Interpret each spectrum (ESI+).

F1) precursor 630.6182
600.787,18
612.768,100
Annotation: The ion is C42H80NO2+. This scan alone may not settle the call. Much of the strong signal is not assigned to this ion. Retention 63.7 min.

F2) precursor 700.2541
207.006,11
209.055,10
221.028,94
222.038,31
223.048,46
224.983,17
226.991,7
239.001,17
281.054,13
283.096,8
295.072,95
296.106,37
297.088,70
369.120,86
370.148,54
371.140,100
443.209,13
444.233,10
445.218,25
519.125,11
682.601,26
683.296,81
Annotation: Reads as siloxane background ion. This scan alone may not settle the call. Estimated probability 0.93. Retention 63.7 min.

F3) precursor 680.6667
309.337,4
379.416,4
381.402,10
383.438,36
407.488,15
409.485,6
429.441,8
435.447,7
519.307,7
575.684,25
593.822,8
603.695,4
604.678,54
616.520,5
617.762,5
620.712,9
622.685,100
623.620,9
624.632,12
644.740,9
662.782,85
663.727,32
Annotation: Reads as inorganic or metal-containing ion. Estimated probability 0.65. Retention 63.9 min.

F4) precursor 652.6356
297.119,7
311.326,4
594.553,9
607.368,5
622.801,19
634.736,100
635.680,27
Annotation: Reads as inorganic or metal-containing ion. Estimated probability 0.65. Retention 63.9 min.

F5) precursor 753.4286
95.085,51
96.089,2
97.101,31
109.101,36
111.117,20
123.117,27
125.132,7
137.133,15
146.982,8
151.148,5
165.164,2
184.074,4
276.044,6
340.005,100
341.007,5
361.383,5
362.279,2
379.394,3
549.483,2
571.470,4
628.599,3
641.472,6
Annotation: Fragments with one fitting formula: 151.148 C11H19+, 137.133 C10H17+, 125.132 C9H17+, 123.117 C9H15+, 111.117 C8H15+, 109.101 C8H13+, 97.101 C7H13+, 95.085 C7H11+. No confident formula. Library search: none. Retention 64.1 min.

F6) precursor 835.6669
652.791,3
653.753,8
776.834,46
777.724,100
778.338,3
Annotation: The ion is C47H93N2NaO6P+. This scan alone may not settle the call. Much of the strong signal is not assigned to this ion. Retention 64.1 min.

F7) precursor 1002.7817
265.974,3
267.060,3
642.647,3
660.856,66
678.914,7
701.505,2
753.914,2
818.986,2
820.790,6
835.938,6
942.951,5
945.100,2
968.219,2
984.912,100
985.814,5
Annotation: Tentative composition C56H108NO13+. This scan alone may not settle the call. Much of the strong signal is not assigned to this ion. Retention 64.4 min.

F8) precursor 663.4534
439.203,13 C26H32O4P+
495.266,100 C30H40O4P+
551.329,73 C34H48O4P+
607.391,22 C38H56O4P+ (loss of C4H8)
663.456,2 precursor
Annotation: [M+H]+ of C42H63O4P, probably Tris(2,4-di-tert-butylphenyl)phosphate, CC(C)(C)c1ccc(OP(=O)(Oc2ccc(C(C)(C)C)cc2C(C)(C)C)Oc2ccc(C(C)(C)C)cc2C(C)(C)C)c(C(C)(C)C)c1. Likely class: Organic phosphoric acids and derivatives. Estimated probability 0.80. Retention 64.6 min.
Ranked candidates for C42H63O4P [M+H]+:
- 80% Tris(2,4-di-tert-butylphenyl)phosphate, CC(C)(C)c1ccc(OP(=O)(Oc2ccc(C(C)(C)C)cc2C(C)(C)C)Oc2ccc(C(C)(C)C)cc2C(C)(C)C)c(C(C)(C)C)c1
- 4% tris(3,5-ditert-butylphenyl) phosphate, CC(C)(C)c1cc(OP(=O)(Oc2cc(C(C)(C)C)cc(C(C)(C)C)c2)Oc2cc(C(C)(C)C)cc(C(C)(C)C)c2)cc(C(C)(C)C)c1
- 16% other

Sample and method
Sample origin: Homo sapiens
MS platform: LTQ Orbitrap Velos
Method: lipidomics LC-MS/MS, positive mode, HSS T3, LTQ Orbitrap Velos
Treatment: mock infection (no virus)
Time: 36 h
Material: primary lung fibroblasts
Title: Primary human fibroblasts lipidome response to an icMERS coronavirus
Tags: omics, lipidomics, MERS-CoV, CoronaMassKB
